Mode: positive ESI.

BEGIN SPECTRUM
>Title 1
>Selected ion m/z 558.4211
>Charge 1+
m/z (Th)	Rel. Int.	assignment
87.0442	0.253	C4H7O2+
89.0598	0.119	C4H9O2+
99.0805	0.071	C6H11O+
101.0962	0.046	C6H13O+
113.0929	0.020
115.0755	0.127	C6H11O2+
117.0911	1.000	C6H13O2+
147.1017	0.049	C7H15O3+
175.1331	0.386	C9H19O3+
205.1420	0.025
225.1968	0.147
226.2007	0.055
233.1747	0.108	C12H25O4+
251.1852	0.045	C12H27O5+
291.2176	0.036
350.1669	0.022
353.2339	0.026
END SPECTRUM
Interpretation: Tentatively PPG (9), CC(O)COC(C)COC(C)COC(C)COC(C)COC(C)COC(C)COC(C)COC(C)CO (C27H56O10, [M+NH4]+). RT = 511 s.
Ranked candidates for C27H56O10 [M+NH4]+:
  PPG (9), CC(O)COC(C)COC(C)COC(C)COC(C)COC(C)COC(C)COC(C)COC(C)CO, p=0.64
  something else, p=0.36

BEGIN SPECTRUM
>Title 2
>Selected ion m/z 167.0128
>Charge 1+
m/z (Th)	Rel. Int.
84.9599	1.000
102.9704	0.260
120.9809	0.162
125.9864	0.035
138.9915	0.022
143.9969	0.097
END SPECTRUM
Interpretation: Likely inorganic or metal-containing ion. RT = 516 s

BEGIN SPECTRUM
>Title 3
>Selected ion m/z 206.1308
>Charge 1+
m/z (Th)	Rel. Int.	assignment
79.0545	0.055	C6H7+
81.0701	0.139	C6H9+
83.0494	0.038	C5H7O+
83.0858	0.159	C6H11+
85.1014	0.021	C6H13+
86.0604	0.095	C4H8NO+
86.0969	0.025	C5H12N+
88.0759	0.057	C4H10NO+
91.0543	0.021
93.0701	0.143	C7H9+
95.0856	0.130	C7H11+
97.0648	0.242	C6H9O+
100.0758	0.196	C5H10NO+
102.0915	0.015
107.0856	0.201	C8H11+ (loss of C2H10ClNO)
109.1012	0.098	C8H13+ (loss of C2H8ClNO)
111.0804	0.098	C7H11O+ (loss of C3H10ClN)
111.1169	0.191	C8H15+ (loss of C2H6ClNO)
114.0916	0.123	C6H12NO+ (loss of C4H9Cl)
116.0529	0.055
125.0600	0.044
126.0634	0.041
128.1071	0.044	C7H14NO+ (loss of C3H7Cl)
128.1436	0.052	C8H18N+ (loss of C2H3ClO)
135.1170	0.434
146.1057	0.018
147.0808	0.024
153.1275	0.279
160.1215	0.014
170.1541	0.150	C10H20NO+ (loss of HCl)
180.9147	0.016
206.1307	1.000	precursor
END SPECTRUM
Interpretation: Best ion formula, uncertain: C10H21ClNO+. RT = 517 s

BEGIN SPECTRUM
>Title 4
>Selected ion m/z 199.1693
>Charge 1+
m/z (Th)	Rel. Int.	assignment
78.9972	0.028
79.0545	0.095	C6H7+
81.0701	0.781	C6H9+
83.0857	0.188	C6H11+
85.0649	0.108	C5H9O+
91.0540	0.025
93.0700	0.229	C7H9+
95.0856	0.257	C7H11+
97.0077	0.107
97.0647	0.025
97.1011	0.063	C7H13+
99.0806	0.110	C6H11O+
100.0757	0.102
106.9920	0.220
107.0856	0.429	C8H11+ (loss of C4H12O2)
109.1011	0.061	C8H13+ (loss of C4H10O2)
111.0800	0.042	C7H11O+ (loss of C5H12O)
111.1168	0.027
121.1013	0.296	C9H13+ (loss of C3H10O2)
123.0801	0.030
123.1169	0.299	C9H15+ (loss of C3H8O2)
125.0026	0.668
125.0962	0.066	C8H13O+ (loss of C4H10O)
135.1172	0.092	C10H15+ (loss of C2H8O2)
137.1322	0.030
139.0747	0.019
148.0182	0.034
157.1009	0.022
158.0031	0.256
158.1542	0.138
163.1482	0.384	C12H19+ (loss of 2 H2O)
165.0669	0.044
171.1169	0.024
176.0136	0.187
181.1585	0.019
199.1687	1.000	precursor
END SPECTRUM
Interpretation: Likely formula C12H22O2 ([M+H]+, ion C12H23O2+). RT = 524 s

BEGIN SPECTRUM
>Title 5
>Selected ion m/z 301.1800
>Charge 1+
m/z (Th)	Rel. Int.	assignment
95.0857	0.119	C7H11+
105.0700	0.116	C8H9+
107.0857	0.132	C8H11+
109.0648	0.113	C7H9O+
119.0857	0.176	C9H11+
121.1011	0.115	C9H13+
133.1013	0.123	C10H13+
145.1014	0.130	C11H13+
157.1013	0.175	C12H13+
159.1175	0.158	C12H15+
171.1169	0.262	C13H15+
173.0965	0.146	C12H13O+
183.1170	0.121	C14H15+
185.0964	0.115	C13H13O+
185.1320	0.184	C14H17+
187.1124	0.130	C13H15O+
195.1171	0.178	C15H15+
197.1327	0.119	C15H17+
199.1117	0.274	C14H15O+
203.1071	0.118	C13H15O2+ (loss of C6H10O)
209.1327	0.129	C16H17+ (loss of C3H8O3)
213.1279	0.126	C15H17O+ (loss of C4H8O2)
213.1642	0.108	C16H21+ (loss of C3H4O3)
217.1221	0.143	C14H17O2+ (loss of C5H8O)
227.1067	0.167	C15H15O2+ (loss of C4H10O)
227.1434	0.160	C16H19O+ (loss of C3H6O2)
237.1275	0.116	C17H17O+ (loss of C2H8O2)
240.2324	0.929
241.1221	0.177	C16H17O2+ (loss of C3H8O)
241.1598	0.225	C17H21O+ (loss of C2H4O2)
255.1383	0.178	C17H19O2+ (loss of C2H6O)
255.1738	0.268	C18H23O+ (loss of CH2O2)
265.1590	0.117	C19H21O+ (loss of 2 H2O)
283.1328	0.186
283.1696	0.394	C19H23O2+ (loss of H2O)
301.1800	1.000	precursor
END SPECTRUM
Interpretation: The ion is C19H25O3+. RT = 531 s

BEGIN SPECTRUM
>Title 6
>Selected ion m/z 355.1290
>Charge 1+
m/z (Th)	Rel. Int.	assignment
81.0699	0.017	C6H9+
83.0490	0.025	C5H7O+
93.0701	0.016	C7H9+
95.0491	0.017	C6H7O+
95.0854	0.022	C7H11+
105.0701	0.019	C8H9+
107.0856	0.018	C8H11+
109.1010	0.016	C8H13+
111.0802	0.019	C7H11O+
119.0854	0.022	C9H11+
123.0803	0.017	C8H11O+
133.1011	0.014	C10H13+
135.1162	0.014
145.1020	0.014	C11H13+
157.1013	0.019	C12H13+
159.1171	0.015	C12H15+
171.1163	0.016	C13H15+
173.1321	0.018
183.1166	0.020	C14H15+
193.1009	0.018	C15H13+
201.0651	0.028	C11H9N2O2+
209.0954	0.015	C15H13O+
209.1327	0.015	C16H17+
229.0387	0.014
229.0610	0.250	C12H9N2O3+
233.0928	0.023	C12H13N2O3+
235.1114	0.015	C17H15O+
246.0642	0.067	C12H10N2O4+•
261.0871	0.295	C13H13N2O4+ (loss of C6H6O)
262.0946	0.020
274.1866	0.018
309.1841	0.019
337.1441	0.021
337.1798	0.023
340.1057	0.065	C18H16N2O5+•
355.1277	1.000	precursor
END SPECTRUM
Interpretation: Likely formula C19H18N2O5 ([M+H]+, ion C19H19N2O5+). RT = 535 s

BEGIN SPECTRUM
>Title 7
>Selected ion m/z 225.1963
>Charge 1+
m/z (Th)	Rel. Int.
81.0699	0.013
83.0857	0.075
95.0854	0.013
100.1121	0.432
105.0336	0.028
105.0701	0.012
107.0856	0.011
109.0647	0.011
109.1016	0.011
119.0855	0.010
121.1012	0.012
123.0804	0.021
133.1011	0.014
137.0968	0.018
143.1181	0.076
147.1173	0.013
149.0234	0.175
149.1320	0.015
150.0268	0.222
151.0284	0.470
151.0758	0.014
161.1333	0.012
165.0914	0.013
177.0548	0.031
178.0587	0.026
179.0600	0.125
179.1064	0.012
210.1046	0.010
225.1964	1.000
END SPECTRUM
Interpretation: The ion is C13H25N2O+. RT = 536 s

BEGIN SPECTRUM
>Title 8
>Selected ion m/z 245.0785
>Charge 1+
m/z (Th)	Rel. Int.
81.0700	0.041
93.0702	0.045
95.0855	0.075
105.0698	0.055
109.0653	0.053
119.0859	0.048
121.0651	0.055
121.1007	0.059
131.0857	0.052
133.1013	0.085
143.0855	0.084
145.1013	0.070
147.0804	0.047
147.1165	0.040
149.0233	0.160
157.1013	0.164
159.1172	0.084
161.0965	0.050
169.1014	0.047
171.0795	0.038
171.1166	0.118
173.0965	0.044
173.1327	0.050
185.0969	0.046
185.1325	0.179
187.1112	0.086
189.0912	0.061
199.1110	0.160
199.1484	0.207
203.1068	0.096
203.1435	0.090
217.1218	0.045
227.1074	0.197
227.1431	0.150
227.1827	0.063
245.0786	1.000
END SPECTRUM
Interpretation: Best ion formula, uncertain: C12H14NaO4+. RT = 536 s

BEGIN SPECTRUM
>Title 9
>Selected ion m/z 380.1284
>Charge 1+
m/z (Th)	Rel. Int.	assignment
107.0492	0.313	C7H7O+
258.0920	0.027
274.0856	0.049	C18H12NO2+
286.0865	1.000	C19H12NO2+ (loss of C6H6O)
317.1745	0.024
334.1228	0.023
339.1560	0.021
345.1692	0.028
345.2074	0.023
362.1174	0.086	C25H16NO2+ (loss of H2O)
363.1792	0.027
380.1283	0.222	precursor
END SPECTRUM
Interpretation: Likely formula C25H17NO3 ([M+H]+, ion C25H18NO3+). RT = 542 s

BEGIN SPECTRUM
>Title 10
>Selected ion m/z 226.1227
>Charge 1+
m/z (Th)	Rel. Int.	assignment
75.0266	0.078
84.9598	0.100
91.0543	1.000	C7H7+
100.1121	0.028
101.1158	0.021
102.9703	0.021
143.9968	0.051
148.0757	0.096	C9H10NO+ (loss of C6H6)
161.9699	0.036
162.0076	0.164
180.0182	0.023
181.1014	0.106	C14H13+ (loss of CH3NO)
226.1229	0.217	precursor
END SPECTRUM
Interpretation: Best ion formula, uncertain: C15H16NO+. RT = 545 s

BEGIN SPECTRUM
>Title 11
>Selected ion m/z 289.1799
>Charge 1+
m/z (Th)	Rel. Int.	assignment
83.0492	0.112	C5H7O+
88.0758	0.452
91.0541	0.137	C7H7+
105.0699	0.117	C8H9+
106.0864	0.557
107.0492	0.186	C7H7O+
109.1013	0.126	C8H13+
119.0856	0.161	C9H11+
121.0648	0.132	C8H9O+
121.1011	0.178	C9H13+
131.0857	0.267	C10H11+
133.1013	0.152	C10H13+
145.1010	0.190	C11H13+
147.0807	0.198	C10H11O+
157.1013	0.110	C12H13+
159.0804	0.436	C11H11O+
159.1175	0.194	C12H15+
171.1170	0.178	C13H15+
173.0965	0.179	C12H13O+
173.1326	0.132	C13H17+
183.1168	0.129	C14H15+
185.1326	0.196	C14H17+
187.1117	0.310	C13H15O+
197.1321	0.143	C15H17+ (loss of C3H8O3)
201.1274	0.171	C14H17O+ (loss of C4H8O2)
211.1480	0.150	C16H19+ (loss of C2H6O3)
215.1067	0.143	C14H15O2+ (loss of C4H10O)
225.1635	0.174	C17H21+ (loss of CH2O2 + H2O)
228.2047	0.157
229.1229	0.202	C15H17O2+ (loss of C3H8O)
229.1583	0.241	C16H21O+ (loss of C2H4O2)
243.1375	0.210	C16H19O2+ (loss of C2H6O)
243.1745	0.269	C17H23O+ (loss of CH2O2)
271.1334	0.179
271.1693	0.660	C18H23O2+ (loss of H2O)
289.1800	1.000	precursor
END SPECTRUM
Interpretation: Best ion formula, uncertain: C18H25O3+. RT = 551 s

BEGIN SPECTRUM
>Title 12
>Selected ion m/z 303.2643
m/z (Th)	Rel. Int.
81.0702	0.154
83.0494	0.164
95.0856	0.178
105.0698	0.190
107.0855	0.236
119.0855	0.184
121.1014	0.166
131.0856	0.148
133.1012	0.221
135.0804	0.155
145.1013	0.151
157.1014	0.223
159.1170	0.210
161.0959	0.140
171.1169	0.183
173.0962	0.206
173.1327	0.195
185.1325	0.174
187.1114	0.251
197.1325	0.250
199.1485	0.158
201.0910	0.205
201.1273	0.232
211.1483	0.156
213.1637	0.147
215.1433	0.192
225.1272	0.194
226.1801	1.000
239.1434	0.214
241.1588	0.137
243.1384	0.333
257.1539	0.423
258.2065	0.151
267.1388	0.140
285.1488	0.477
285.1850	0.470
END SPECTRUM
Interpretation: Best ion formula, uncertain: C16H35N2O3+. Another ion of the same compound would help confirm this. RT = 551 s

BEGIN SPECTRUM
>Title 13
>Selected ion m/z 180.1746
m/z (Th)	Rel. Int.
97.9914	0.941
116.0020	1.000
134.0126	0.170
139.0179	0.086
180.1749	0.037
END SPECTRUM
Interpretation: The ion is C12H22N+. A better scan would help confirm this. Some main peaks are unassigned, so the spectrum may be mixed. RT = 551 s

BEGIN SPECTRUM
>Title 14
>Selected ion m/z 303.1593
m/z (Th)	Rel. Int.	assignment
105.0701	0.183	C8H9+
107.0858	0.238	C8H11+
119.0856	0.255	C9H11+
121.1013	0.247	C9H13+
135.0807	0.209	C9H11O+
137.0963	0.192	C9H13O+
145.1010	0.318	C11H13+
147.0807	0.185	C10H11O+
149.0600	0.203	C9H9O2+
157.1009	0.338	C12H13+
159.1171	0.226	C12H15+
161.0965	0.197	C11H13O+
163.1124	0.185	C11H15O+
169.1016	0.194	C13H13+
171.1171	0.376	C13H15+
173.0967	0.243	C12H13O+
173.1321	0.304	C13H17+
183.1173	0.221	C14H15+
185.1330	0.218	C14H17+
197.1328	0.312	C15H17+
199.1482	0.182	C15H19+
201.0912	0.218	C13H13O2+
201.1267	0.242	C14H17O+
211.1478	0.260	C16H19+ (loss of C2H4O4)
213.1642	0.184	C16H21+ (loss of C2H2O4)
215.1433	0.220	C15H19O+ (loss of C3H4O3)
229.1230	0.180	C15H17O2+ (loss of C3H6O2)
229.1592	0.185	C16H21O+ (loss of C2H2O3)
239.1437	0.249	C17H19O+ (loss of CH2O2 + H2O)
239.1794	0.287
243.1381	0.268	C16H19O2+ (loss of C2H4O2)
257.1541	0.584	C17H21O2+ (loss of CH2O2)
257.1917	0.272
285.1488	0.532	C18H21O3+ (loss of H2O)
285.1848	0.764
303.1593	1.000	precursor
END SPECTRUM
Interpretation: The ion is C18H23O4+. RT = 554 s

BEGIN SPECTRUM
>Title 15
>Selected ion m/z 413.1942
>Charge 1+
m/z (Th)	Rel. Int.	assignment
81.0698	0.054	C6H9+
83.0493	0.071	C5H7O+
91.0541	0.051	C7H7+
93.0702	0.058	C7H9+
95.0858	0.077	C7H11+
105.0700	0.060	C8H9+
107.0855	0.083	C8H11+
109.0649	0.084	C7H9O+
109.1016	0.059	C8H13+
121.0644	0.049	C8H9O+
121.1017	0.068	C9H13+
133.1017	0.056	C10H13+
135.0807	0.051	C9H11O+
145.1016	0.104	C11H13+
147.0803	0.050	C10H11O+
147.1174	0.056	C11H15+
149.0963	0.057	C10H13O+
157.1020	0.076	C12H13+
159.1165	0.046	C12H15+
171.1171	0.086	C13H15+
175.1120	0.059	C12H15O+
183.1172	0.057	C14H15+
185.1322	0.066	C14H17+
195.1168	0.052	C15H15+
205.1228	0.049	C13H17O2+
207.1166	0.056	C16H15+
209.1320	0.045	C16H17+
213.1267	0.064	C15H17O+
251.1444	0.048
310.2756	0.068
372.2251	0.048
377.2119	0.076
395.1817	0.070
395.2240	0.097
395.3130	0.045
413.1916	1.000	precursor
END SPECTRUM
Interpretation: Best ion formula, uncertain: C22H30NaO6+. Another ion of the same compound would help confirm this. RT = 555 s

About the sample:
Source given for the study: environmental samples
Acquired on: Q Exactive
Material: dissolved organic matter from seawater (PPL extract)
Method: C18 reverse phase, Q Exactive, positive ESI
Extract: solid phase extraction (PPL), methanol
Project: Lab ETNP 2017 and 2018
Tags: DOM, marine metabolomes
MassIVE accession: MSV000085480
